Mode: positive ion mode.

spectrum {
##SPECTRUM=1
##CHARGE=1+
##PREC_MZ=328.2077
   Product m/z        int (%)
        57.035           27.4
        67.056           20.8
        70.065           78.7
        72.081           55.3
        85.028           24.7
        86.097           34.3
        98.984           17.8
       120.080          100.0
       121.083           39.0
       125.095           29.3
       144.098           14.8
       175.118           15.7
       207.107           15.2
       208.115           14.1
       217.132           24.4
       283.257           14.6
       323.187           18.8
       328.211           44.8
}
Small ions: 120.080 C8H10N+, 86.097 C5H12N+, 85.028 C4H5O2+, 72.081 C4H10N+, 70.065 C4H8N+. Possible markers: 120.080 (phenylalanine immonium), 86.097 (leucine or isoleucine immonium), 70.065 (proline immonium).

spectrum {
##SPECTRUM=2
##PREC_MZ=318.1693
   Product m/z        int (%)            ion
        70.066           17.7       C4H8N+
        86.095           13.2      C5H12N+
        98.059           23.6      C5H8NO+
       120.082           24.7
       129.039           16.4
       149.057           13.8
       151.037           15.9
       151.056           14.6
       167.082           21.9
       175.117           12.6
       199.148           13.8      C15H19+
       226.160           27.8 C16H20N+ (loss of C2H4O4)
       229.141           29.1
       272.163          100.0 C17H22NO2+ (loss of CH2O2)
       273.167           13.0
       300.157           20.8 C18H22NO3+ (loss of H2O)
       301.124           18.4
       318.170           78.4 C18H24NO4+ (precursor)
}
Tentative composition C18H24NO4+.

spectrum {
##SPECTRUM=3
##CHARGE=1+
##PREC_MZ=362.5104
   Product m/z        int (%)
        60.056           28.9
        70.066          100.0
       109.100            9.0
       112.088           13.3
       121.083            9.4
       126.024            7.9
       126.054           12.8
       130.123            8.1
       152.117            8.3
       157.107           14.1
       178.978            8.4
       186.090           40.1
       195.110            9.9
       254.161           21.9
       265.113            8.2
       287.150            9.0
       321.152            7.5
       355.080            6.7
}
Small ions: 70.066 C4H8N+. Possible markers: 70.066 (proline immonium).

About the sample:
Species: Homo sapiens
Instrument: 6545 Q-TOF LC/MS
Study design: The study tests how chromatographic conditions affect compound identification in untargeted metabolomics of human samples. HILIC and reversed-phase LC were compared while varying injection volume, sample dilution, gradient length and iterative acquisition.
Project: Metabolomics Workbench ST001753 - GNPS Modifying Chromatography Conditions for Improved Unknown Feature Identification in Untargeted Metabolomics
Tags: GNPS
Repository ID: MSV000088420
